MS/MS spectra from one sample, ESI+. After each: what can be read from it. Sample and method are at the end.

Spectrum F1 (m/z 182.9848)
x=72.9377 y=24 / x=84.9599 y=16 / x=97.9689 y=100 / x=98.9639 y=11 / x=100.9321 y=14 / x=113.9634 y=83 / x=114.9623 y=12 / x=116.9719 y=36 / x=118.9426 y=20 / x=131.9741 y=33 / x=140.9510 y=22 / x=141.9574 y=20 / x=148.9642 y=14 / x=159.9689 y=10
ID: Likely inorganic or metal-containing ion. RT = 12.3 min

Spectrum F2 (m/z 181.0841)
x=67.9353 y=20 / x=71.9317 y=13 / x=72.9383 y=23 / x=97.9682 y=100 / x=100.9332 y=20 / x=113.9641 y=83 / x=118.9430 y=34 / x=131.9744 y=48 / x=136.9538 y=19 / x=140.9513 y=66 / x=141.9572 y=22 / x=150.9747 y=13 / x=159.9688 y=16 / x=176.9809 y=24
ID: Likely inorganic or metal-containing ion. RT = 12.4 min

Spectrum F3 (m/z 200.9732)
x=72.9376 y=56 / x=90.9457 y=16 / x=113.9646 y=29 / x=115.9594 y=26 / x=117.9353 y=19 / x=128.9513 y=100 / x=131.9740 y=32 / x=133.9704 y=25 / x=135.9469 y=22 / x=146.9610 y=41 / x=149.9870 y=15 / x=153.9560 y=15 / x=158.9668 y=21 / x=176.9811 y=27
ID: Likely inorganic or metal-containing ion. RT = 12.5 min

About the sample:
MS platform: maXis
Study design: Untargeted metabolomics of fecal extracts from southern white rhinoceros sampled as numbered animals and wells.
This injection: method: C18 RP-UHPLC, positive mode, Bruker maXis Impact; run type: blank
Dataset: SD Zoo - TheWilds - Maxis
